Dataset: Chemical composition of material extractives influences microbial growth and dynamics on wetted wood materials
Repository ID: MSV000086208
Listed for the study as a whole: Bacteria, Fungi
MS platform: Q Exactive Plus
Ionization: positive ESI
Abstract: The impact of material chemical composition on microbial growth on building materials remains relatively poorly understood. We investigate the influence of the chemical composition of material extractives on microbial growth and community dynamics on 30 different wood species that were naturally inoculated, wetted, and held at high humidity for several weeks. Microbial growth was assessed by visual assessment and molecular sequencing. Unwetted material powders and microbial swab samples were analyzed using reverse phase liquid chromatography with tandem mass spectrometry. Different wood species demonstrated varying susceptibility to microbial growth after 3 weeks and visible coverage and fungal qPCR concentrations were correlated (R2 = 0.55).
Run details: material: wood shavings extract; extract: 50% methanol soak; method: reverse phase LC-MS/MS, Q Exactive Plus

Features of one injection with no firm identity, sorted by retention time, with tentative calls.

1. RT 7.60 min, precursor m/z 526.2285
130.1038 7
133.0371 6
137.0593 72 C8H9O2+
144.1109 9
149.0598 10 C9H9O2+
151.0749 100 C9H11O2+
175.0747 49 C11H11O2+
197.2379 6
200.1995 7 C12H26NO+
206.2298 6
246.8692 7
271.0973 43 C16H15O4+
273.1132 40 C16H17O4+
289.3274 8
294.1715 10
299.1269 84 C18H19O4+
317.1383 57 C18H21O5+
317.1720 7
344.7829 7
363.1194 9
399.1717 9
407.0377 9
ID: [M+NH4]+ of C25H32O11; a weak lead is 4,7'-Epoxy-3'-methoxy-4',5,9,9'-lignanetetrol 9'-glucoside, COc1cc(C2Oc3c(O)cc(CCCO)cc3C2COC2OC(CO)C(O)C(O)C2O)ccc1O or something close to it. Class: 2-arylbenzofuran flavonoids. (p = 0.52).
Ranked candidates for C25H32O11 [M+NH4]+: 0.28 4,7'-Epoxy-3'-methoxy-4',5,9,9'-lignanetetrol 9'-glucoside, COc1cc(C2Oc3c(O)cc(CCCO)cc3C2COC2OC(CO)C(O)C(O)C2O)ccc1O; 0.04 Massonianoside D, COc1cc(C2Oc3c(O)cc(CCCO)cc3C2CO)ccc1OC1OC(CO)C(O)C(O)C1O; 0.68 something else

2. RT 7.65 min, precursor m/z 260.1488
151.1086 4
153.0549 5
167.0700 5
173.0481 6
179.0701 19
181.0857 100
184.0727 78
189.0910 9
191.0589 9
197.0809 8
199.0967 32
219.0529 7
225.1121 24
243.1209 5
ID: Mass differences fit H2O + NH3 to 225.1121.

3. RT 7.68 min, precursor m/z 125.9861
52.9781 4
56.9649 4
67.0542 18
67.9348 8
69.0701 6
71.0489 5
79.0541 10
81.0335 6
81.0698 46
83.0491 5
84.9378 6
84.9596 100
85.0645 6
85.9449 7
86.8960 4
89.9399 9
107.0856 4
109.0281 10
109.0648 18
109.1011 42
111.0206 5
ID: Unassigned.

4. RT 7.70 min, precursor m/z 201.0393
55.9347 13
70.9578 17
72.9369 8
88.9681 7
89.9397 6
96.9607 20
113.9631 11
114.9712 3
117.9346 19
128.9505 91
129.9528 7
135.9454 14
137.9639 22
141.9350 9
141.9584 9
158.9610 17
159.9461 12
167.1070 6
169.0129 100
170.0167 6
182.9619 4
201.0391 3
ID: Likely formula C8H8O6 ([M+H]+, ion C8H9O6+). Much of the strong signal is not assigned to this ion.

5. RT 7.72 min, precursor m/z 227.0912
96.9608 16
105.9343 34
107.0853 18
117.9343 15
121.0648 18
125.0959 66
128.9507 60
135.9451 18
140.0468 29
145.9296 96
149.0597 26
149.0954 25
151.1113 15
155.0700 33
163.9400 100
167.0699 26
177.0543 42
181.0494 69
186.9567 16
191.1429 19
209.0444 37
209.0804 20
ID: Likely formula C11H14O5 ([M+H]+, ion C11H15O5+). Much of the strong signal is not assigned to this ion.

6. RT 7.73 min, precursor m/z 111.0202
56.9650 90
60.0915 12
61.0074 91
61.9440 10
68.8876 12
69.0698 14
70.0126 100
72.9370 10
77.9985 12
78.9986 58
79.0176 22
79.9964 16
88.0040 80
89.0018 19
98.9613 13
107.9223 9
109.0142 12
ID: No confident match or formula.

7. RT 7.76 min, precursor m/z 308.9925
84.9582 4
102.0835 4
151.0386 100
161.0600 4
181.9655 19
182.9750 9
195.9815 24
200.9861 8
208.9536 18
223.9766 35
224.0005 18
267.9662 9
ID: Likely inorganic or metal-containing ion. (p = 0.80)

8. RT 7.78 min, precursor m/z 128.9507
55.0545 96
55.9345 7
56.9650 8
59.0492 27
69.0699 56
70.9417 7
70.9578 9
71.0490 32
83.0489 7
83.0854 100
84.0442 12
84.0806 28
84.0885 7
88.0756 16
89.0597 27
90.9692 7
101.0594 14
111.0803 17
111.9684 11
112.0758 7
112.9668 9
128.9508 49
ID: No confident match or formula.

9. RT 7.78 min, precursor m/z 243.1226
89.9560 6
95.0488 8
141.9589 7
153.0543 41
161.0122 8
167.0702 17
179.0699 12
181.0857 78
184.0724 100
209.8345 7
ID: Formula candidates: C12H19O5+ (score 0.80, explains 77%). The first would be C12H18O5 as [M+H]+. Under C12H19O5+: main product ions: 181.0857 C10H13O3+, 179.0699 C10H11O3+, 167.0702 C9H11O3+, 153.0543 C8H9O3+, 95.0488 C6H7O+.

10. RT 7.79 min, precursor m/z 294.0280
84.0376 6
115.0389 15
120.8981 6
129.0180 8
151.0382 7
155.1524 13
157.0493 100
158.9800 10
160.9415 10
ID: By mass alone: 115.0389 C5H7O3+. Formula candidates: C9H12NO8S+ (score 0.15, explains 66%).

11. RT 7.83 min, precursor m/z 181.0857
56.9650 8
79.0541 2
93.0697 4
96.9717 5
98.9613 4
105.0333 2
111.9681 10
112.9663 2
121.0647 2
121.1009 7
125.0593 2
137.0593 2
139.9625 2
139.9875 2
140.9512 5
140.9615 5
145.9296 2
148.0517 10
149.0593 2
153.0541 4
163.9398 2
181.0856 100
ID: Likely formula C10H12O3 ([M+H]+, ion C10H13O3+).

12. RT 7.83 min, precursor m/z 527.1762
105.0696 5 C8H9+
127.0387 71 C6H7O3+
133.0646 18 C9H9O+
137.0593 20 C8H9O2+
149.0594 6 C9H9O2+
151.0757 18 C9H11O2+
155.0334 88 C7H7O4+
161.0592 100 C10H9O2+
163.0388 18 C9H7O3+
167.0702 6 C9H11O3+
175.0754 13 C11H11O2+
177.0544 6 C10H9O3+
178.0612 20 C10H10O3+•
181.0495 13 C9H9O4+
191.0701 45 C11H11O3+
192.0776 71 C11H12O3+•
193.0493 26 C10H9O4+
193.0853 78 C11H13O3+
195.0640 6 C10H11O4+
207.0657 12 C11H11O4+
225.0754 12 C11H13O5+
299.1281 11 C18H19O4+
ID: Tentative composition C24H31O13+. (p = 0.83)

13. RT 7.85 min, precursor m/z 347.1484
75.0260 58
93.0694 8 C7H9+
107.0492 29 C7H7O+
117.0730 8
121.0649 33 C8H9O+
129.0698 10 C10H9+
137.0597 51 C8H9O2+
147.0441 35 C9H7O2+
147.0801 9 C10H11O+
149.0598 33 C9H9O2+
151.0390 12 C8H7O3+
153.0549 25 C8H9O3+
157.0644 11 C11H9O+
167.0701 86 C9H11O3+
175.0752 100 C11H11O2+
181.0496 20 C9H9O4+
181.0856 70 C10H13O3+
263.9955 8
271.0976 10 C16H15O4+
283.1340 9 C18H19O3+
286.2196 35
301.1071 21 C17H17O5+
ID: Likely formula C19H22O6 ([M+H]+, ion C19H23O6+). (p = 0.86)

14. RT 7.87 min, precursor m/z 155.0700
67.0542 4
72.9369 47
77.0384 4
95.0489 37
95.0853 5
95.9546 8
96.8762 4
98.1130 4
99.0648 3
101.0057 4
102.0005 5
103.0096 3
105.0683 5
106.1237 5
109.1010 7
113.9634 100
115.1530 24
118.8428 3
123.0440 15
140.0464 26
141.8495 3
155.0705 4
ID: Composition C8H11O3+; not identified further. Possibly formed in the source. Much of the strong signal is not assigned to this ion.

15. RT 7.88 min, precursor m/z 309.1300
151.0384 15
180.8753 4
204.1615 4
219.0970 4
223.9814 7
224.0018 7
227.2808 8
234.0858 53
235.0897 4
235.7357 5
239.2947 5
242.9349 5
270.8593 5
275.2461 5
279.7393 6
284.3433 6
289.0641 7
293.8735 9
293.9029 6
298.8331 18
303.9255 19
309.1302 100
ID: Composition C14H22NaO6+; not identified further. Another ion of the same compound would help confirm this.
